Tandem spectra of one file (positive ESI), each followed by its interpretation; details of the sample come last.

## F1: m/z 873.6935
873.696  100 [C55H94NaO6+ (precursor)]; 95.086  34 [C7H11+]; 81.071  32 [C6H9+]; 363.251  29 [C20H36NaO4+]; 367.337  24; 88.113  24; 399.362  24; 67.055  21 [C5H7+]; 835.559  20; 159.117  17 [C12H15+]; 93.071  16 [C7H9+]; 83.086  16 [C6H11+]; 69.071  16 [C5H9+]; 109.102  16 [C8H13+]; 400.366  15; 836.562  13; 368.340  13; 121.102  13 [C9H13+]; 837.558  12; 107.086  12 [C8H11+]; 97.102  10 [C7H13+]; 145.102  10 [C11H13+]; 364.255  10; 123.117  9 [C9H15+]; 79.055  9 [C6H7+]; 133.102  9 [C10H13+]; 71.086  9 [C5H11+]; 91.931  8; 405.312  8 [C27H42NaO+]; 135.118  8 [C10H15+]; 111.118  7 [C8H15+]; 147.117  7 [C11H15+]; 277.217  7; 105.070  7 [C8H9+]; 184.074  6; 161.133  6 [C12H17+]
Annotation: Best ion formula, uncertain: C55H94NaO6+. Elutes at 15.6 min.

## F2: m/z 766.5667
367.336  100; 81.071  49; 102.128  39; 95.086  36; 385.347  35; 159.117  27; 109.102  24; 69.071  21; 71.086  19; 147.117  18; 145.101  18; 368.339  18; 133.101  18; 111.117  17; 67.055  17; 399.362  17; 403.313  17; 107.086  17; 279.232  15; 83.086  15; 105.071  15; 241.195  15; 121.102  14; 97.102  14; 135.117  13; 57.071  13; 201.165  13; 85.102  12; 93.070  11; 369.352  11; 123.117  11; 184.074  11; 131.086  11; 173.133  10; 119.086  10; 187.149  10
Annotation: By mass alone: 135.117 C10H15+, 123.117 C9H15+, 121.102 C9H13+, 111.117 C8H15+, 109.102 C8H13+, 107.086 C8H11+, 105.071 C8H9+, 102.128 C6H16N+, 97.102 C7H13+, 95.086 C7H11+, 93.070 C7H9+, 85.102 C6H13+, 83.086 C6H11+, 81.071 C6H9+, 71.086 C5H11+, 69.071 C5H9+, 67.055 C5H7+, 57.071 C4H9+. No confident formula. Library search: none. Elutes at 15.6 min.

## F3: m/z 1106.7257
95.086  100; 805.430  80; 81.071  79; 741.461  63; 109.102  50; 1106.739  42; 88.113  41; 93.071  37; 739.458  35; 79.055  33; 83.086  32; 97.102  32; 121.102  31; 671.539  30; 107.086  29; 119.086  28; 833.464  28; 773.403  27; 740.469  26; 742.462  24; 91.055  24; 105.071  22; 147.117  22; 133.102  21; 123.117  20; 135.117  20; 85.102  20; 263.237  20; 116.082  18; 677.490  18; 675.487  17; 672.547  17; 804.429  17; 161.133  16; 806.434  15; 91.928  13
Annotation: By mass alone: 161.133 C12H17+, 133.102 C10H13+, 123.117 C9H15+, 121.102 C9H13+, 119.086 C9H11+, 109.102 C8H13+, 107.086 C8H11+, 105.071 C8H9+, 97.102 C7H13+, 95.086 C7H11+, 93.071 C7H9+, 91.055 C7H7+, 88.113 C5H14N+, 85.102 C6H13+, 83.086 C6H11+, 81.071 C6H9+, 79.055 C6H7+. No confident formula. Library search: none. Elutes at 15.6 min.

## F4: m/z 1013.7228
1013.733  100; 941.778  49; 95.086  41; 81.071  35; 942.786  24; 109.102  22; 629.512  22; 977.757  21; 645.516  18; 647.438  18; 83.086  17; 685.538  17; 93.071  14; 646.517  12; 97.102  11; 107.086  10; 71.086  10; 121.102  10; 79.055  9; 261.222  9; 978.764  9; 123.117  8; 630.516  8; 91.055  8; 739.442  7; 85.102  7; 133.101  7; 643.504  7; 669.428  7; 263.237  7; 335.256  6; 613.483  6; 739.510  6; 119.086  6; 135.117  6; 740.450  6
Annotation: By mass alone: 123.117 C9H15+, 121.102 C9H13+, 119.086 C9H11+, 109.102 C8H13+, 107.086 C8H11+, 97.102 C7H13+, 95.086 C7H11+, 93.071 C7H9+, 91.055 C7H7+, 85.102 C6H13+, 83.086 C6H11+, 81.071 C6H9+, 79.055 C6H7+, 71.086 C5H11+. No confident formula. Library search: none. Elutes at 15.6 min.

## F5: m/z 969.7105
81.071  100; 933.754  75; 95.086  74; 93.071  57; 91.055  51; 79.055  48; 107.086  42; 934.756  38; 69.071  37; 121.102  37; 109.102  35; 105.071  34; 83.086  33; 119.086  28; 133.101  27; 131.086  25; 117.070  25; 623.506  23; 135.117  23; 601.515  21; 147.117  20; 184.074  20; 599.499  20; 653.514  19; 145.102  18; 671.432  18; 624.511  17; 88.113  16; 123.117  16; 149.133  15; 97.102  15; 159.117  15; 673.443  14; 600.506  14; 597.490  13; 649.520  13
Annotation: By mass alone: 149.133 C11H17+, 131.086 C10H11+, 123.117 C9H15+, 121.102 C9H13+, 119.086 C9H11+, 117.070 C9H9+, 109.102 C8H13+, 107.086 C8H11+, 105.071 C8H9+, 97.102 C7H13+, 95.086 C7H11+, 93.071 C7H9+, 91.055 C7H7+, 88.113 C5H14N+, 83.086 C6H11+, 81.071 C6H9+, 79.055 C6H7+, 69.071 C5H9+. No confident formula. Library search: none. Elutes at 15.6 min.

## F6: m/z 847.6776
847.679  100 [C53H92NaO6+ (precursor)]; 59.061  45; 81.071  20 [C6H9+]; 95.086  18 [C7H11+]; 67.055  13 [C5H7+]; 69.071  9 [C5H9+]; 93.071  8 [C7H9+]; 71.086  8 [C5H11+]; 79.055  7 [C6H7+]; 109.101  7 [C8H13+]; 83.086  6 [C6H11+]; 121.102  6 [C9H13+]; 88.113  6; 184.074  6; 91.933  6; 107.086  5 [C8H11+]; 569.458  5; 367.335  4; 91.055  4 [C7H7+]; 403.314  4; 547.475  4; 567.440  4; 133.102  4 [C10H13+]; 159.117  4 [C12H15+]; 545.460  4; 105.071  4 [C8H9+]; 74.097  2; 123.117  2 [C9H15+]; 135.117  2 [C10H15+]; 102.129  2; 149.133  2 [C11H17+]; 399.365  2; 119.086  2; 73.029  2; 97.102  2; 277.217  2
Annotation: Best ion formula, uncertain: C53H92NaO6+. Confidence 0.72. Elutes at 15.6 min.

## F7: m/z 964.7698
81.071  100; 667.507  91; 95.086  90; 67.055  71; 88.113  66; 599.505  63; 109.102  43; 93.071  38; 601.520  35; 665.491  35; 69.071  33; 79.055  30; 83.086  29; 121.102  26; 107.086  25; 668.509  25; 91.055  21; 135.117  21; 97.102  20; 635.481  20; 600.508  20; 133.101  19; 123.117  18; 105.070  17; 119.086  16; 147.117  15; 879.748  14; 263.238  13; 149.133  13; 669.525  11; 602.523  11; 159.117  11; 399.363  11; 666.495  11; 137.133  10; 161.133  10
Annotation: By mass alone: 149.133 C11H17+, 137.133 C10H17+, 123.117 C9H15+, 121.102 C9H13+, 119.086 C9H11+, 109.102 C8H13+, 107.086 C8H11+, 105.070 C8H9+, 97.102 C7H13+, 95.086 C7H11+, 93.071 C7H9+, 91.055 C7H7+, 88.113 C5H14N+, 83.086 C6H11+, 81.071 C6H9+, 79.055 C6H7+, 69.071 C5H9+, 67.055 C5H7+. No confident formula. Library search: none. Elutes at 15.6 min.

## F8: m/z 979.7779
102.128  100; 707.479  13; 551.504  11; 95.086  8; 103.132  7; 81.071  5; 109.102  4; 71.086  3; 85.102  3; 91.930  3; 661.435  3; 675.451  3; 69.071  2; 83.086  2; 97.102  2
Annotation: Best ion formula, uncertain: C65H103O6+. This ion alone may not settle the call. Much of the strong signal is not assigned to this ion. Elutes at 15.6 min.

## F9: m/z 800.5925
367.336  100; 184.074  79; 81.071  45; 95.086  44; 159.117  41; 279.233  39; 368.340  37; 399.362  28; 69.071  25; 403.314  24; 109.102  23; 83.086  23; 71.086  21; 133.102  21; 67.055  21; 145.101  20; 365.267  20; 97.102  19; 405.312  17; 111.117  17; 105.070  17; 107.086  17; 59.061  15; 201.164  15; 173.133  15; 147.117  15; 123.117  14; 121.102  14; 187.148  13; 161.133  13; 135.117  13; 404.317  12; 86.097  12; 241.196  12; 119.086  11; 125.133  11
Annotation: By mass alone: 161.133 C12H17+, 147.117 C11H15+, 135.117 C10H15+, 133.102 C10H13+, 125.133 C9H17+, 123.117 C9H15+, 121.102 C9H13+, 119.086 C9H11+, 111.117 C8H15+, 109.102 C8H13+, 107.086 C8H11+, 105.070 C8H9+, 97.102 C7H13+, 95.086 C7H11+, 86.097 C5H12N+, 83.086 C6H11+, 81.071 C6H9+, 71.086 C5H11+, 69.071 C5H9+, 67.055 C5H7+, 59.061 C2H7N2+. No confident formula. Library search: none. Elutes at 15.6 min.

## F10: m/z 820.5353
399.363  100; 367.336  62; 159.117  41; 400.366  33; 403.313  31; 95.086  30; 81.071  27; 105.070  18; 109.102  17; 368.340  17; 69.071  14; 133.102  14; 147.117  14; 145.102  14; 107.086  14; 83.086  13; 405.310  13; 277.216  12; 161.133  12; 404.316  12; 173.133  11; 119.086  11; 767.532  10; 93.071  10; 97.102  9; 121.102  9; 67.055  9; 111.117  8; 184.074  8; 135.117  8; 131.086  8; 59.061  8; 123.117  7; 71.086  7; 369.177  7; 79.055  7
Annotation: By mass alone: 135.117 C10H15+, 133.102 C10H13+, 123.117 C9H15+, 121.102 C9H13+, 119.086 C9H11+, 111.117 C8H15+, 109.102 C8H13+, 107.086 C8H11+, 105.070 C8H9+, 97.102 C7H13+, 95.086 C7H11+, 93.071 C7H9+, 83.086 C6H11+, 81.071 C6H9+, 79.055 C6H7+, 71.086 C5H11+, 69.071 C5H9+, 67.055 C5H7+, 59.061 C2H7N2+. No confident formula. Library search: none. Elutes at 15.6 min.

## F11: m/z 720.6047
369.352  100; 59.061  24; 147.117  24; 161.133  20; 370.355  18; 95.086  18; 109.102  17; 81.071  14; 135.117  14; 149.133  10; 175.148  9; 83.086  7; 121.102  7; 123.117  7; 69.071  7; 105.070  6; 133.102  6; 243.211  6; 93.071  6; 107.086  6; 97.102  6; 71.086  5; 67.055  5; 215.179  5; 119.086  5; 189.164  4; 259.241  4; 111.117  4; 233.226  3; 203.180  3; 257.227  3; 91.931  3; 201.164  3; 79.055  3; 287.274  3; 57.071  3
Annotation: By mass alone: 133.102 C10H13+, 123.117 C9H15+, 121.102 C9H13+, 109.102 C8H13+, 107.086 C8H11+, 105.070 C8H9+, 97.102 C7H13+, 95.086 C7H11+, 93.071 C7H9+, 83.086 C6H11+, 81.071 C6H9+, 71.086 C5H11+, 69.071 C5H9+, 67.055 C5H7+, 59.061 C2H7N2+. No confident formula. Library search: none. Elutes at 15.6 min.

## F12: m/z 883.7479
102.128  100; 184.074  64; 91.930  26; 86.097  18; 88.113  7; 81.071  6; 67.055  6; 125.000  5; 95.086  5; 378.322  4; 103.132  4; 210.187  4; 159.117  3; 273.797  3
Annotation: By mass alone: 102.128 C6H16N+, 88.113 C5H14N+, 86.097 C5H12N+, 81.071 C6H9+, 67.055 C5H7+. No confident formula. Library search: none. Elutes at 15.6 min.

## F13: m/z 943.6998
943.714  100 [C58H96NaO8+ (precursor)]; 95.086  58 [C7H11+]; 81.071  58 [C6H9+]; 907.738  47; 67.055  46 [C5H7+]; 93.071  39 [C7H9+]; 91.055  34 [C7H7+]; 79.055  32 [C6H7+]; 597.488  31; 109.102  27 [C8H13+]; 131.086  24 [C10H11+]; 105.071  22 [C8H9+]; 119.086  20 [C9H11+]; 121.102  20 [C9H13+]; 69.071  19 [C5H9+]; 908.742  19; 71.086  18 [C5H11+]; 83.086  17 [C6H11+]; 107.086  17 [C8H11+]; 117.070  16 [C9H9+]; 133.101  15 [C10H13+]; 575.503  14; 85.102  13 [C6H13+]; 145.102  13 [C11H13+]; 135.117  13 [C10H15+]; 598.494  11; 623.507  11; 313.276  10 [C19H37O3+]; 159.117  10 [C12H15+]; 599.503  10; 173.133  10 [C13H17+]; 123.117  10 [C9H15+]; 651.496  10 [C40H68NaO5+]; 573.490  9; 97.102  9 [C7H13+]; 261.222  9
Annotation: Ion C58H96NaO8+, likely [2M+Na]+ of C29H48O4; structure open. Likely class: Benzene and substituted derivatives. This ion alone may not settle the call. Confidence 0.77. Elutes at 15.6 min.

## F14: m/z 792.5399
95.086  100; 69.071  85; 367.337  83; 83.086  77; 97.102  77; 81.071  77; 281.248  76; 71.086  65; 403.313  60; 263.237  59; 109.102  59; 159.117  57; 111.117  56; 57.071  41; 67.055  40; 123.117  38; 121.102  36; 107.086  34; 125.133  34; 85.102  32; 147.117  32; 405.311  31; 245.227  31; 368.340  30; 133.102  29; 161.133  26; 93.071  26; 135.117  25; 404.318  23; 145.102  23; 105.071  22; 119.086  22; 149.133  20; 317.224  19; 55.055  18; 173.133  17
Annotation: By mass alone: 173.133 C13H17+, 149.133 C11H17+, 135.117 C10H15+, 133.102 C10H13+, 125.133 C9H17+, 123.117 C9H15+, 121.102 C9H13+, 119.086 C9H11+, 111.117 C8H15+, 109.102 C8H13+, 107.086 C8H11+, 105.071 C8H9+, 97.102 C7H13+, 95.086 C7H11+, 93.071 C7H9+, 85.102 C6H13+, 83.086 C6H11+, 81.071 C6H9+, 71.086 C5H11+, 69.071 C5H9+, 67.055 C5H7+, 57.071 C4H9+, 55.055 C4H7+. No confident formula. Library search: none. Elutes at 15.6 min.

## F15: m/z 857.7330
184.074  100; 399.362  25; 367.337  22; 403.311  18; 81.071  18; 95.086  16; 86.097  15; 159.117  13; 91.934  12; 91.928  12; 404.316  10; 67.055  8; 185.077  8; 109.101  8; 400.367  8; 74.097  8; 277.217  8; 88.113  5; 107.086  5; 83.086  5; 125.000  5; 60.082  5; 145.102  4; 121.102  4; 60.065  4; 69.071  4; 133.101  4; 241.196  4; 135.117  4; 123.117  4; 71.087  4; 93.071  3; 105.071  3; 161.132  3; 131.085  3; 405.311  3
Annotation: By mass alone: 109.101 C8H13+, 95.086 C7H11+, 88.113 C5H14N+, 86.097 C5H12N+, 81.071 C6H9+, 74.097 C4H12N+, 67.055 C5H7+. No confident formula. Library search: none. Elutes at 15.6 min.

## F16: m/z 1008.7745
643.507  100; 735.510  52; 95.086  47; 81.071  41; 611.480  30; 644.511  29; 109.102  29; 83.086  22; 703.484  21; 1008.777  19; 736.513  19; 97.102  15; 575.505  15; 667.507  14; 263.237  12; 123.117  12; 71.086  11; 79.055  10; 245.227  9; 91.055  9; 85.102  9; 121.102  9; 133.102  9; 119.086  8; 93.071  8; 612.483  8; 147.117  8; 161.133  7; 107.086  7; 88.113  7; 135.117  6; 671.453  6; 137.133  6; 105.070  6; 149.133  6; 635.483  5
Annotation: By mass alone: 137.133 C10H17+, 133.102 C10H13+, 123.117 C9H15+, 121.102 C9H13+, 119.086 C9H11+, 109.102 C8H13+, 107.086 C8H11+, 105.070 C8H9+, 97.102 C7H13+, 95.086 C7H11+, 93.071 C7H9+, 91.055 C7H7+, 88.113 C5H14N+, 85.102 C6H13+, 83.086 C6H11+, 81.071 C6H9+, 79.055 C6H7+, 71.086 C5H11+. No confident formula. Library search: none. Elutes at 15.6 min.

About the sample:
Source: Homo sapiens
Acquired on: Q-Exactive
Preparation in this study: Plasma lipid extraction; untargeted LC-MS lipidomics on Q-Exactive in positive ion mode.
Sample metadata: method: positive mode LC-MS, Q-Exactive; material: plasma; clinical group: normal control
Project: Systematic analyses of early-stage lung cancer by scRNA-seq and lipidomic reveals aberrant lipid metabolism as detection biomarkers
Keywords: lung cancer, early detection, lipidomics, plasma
